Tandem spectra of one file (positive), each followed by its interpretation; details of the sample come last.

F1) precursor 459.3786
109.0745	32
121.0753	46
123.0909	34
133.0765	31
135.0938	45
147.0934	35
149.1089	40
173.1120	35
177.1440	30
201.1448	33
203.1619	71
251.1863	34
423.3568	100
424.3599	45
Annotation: Losses from the precursor: 2 H2O to 423.3568. Low-mass fragments fit 133.0765 C8H9N2+. No confident formula. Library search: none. RT = 5.7 min

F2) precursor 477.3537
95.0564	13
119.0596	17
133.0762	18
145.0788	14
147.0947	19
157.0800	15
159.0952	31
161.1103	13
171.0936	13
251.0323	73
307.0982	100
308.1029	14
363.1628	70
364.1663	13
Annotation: Low-mass fragments fit 133.0762 C8H9N2+. No confident formula. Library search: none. RT = 5.7 min

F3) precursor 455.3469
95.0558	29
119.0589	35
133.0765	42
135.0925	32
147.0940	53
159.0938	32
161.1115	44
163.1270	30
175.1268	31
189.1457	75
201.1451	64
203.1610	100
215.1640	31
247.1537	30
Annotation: Low-mass fragments fit 133.0765 C8H9N2+. No confident formula. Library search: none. RT = 5.7 min

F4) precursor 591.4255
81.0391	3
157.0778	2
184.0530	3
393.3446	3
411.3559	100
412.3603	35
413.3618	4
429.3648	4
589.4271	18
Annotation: Tentative composition C35H59O7+. A better scan would help confirm this. Much of the strong signal is not assigned to this ion. RT = 6.0 min

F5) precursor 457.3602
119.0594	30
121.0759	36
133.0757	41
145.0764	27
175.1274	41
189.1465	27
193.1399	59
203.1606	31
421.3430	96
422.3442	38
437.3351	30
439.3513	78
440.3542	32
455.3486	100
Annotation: Low-mass fragments fit 145.0764 C9H9N2+, 133.0757 C8H9N2+, 121.0759 C7H9N2+. No confident formula. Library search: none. RT = 6.0 min

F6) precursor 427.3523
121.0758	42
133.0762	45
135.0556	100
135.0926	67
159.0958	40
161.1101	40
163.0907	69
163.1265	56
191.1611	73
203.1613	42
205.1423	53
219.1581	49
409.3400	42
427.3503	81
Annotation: Losses from the precursor: H2O to 409.3400. Low-mass fragments fit 133.0762 C8H9N2+, 121.0758 C7H9N2+. No confident formula. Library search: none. RT = 6.1 min

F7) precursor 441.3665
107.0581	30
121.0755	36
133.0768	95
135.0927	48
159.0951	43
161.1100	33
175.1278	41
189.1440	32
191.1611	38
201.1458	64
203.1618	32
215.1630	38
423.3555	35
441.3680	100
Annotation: Losses from the precursor: H2O to 423.3555. No confident formula. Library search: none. RT = 6.1 min

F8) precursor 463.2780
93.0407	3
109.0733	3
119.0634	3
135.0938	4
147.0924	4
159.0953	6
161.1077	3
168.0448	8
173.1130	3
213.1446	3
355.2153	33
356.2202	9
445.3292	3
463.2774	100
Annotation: Low-mass fragments fit 161.1077 C10H13N2+. No confident formula. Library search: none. RT = 6.3 min

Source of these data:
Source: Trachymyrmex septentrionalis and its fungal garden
Instrument: impact HD
Sample: material: fungus garden; chamber: top; extract: dichloromethane:methanol 2:1; latitude and longitude as deposited: 39.75 N, 74.58 W
Data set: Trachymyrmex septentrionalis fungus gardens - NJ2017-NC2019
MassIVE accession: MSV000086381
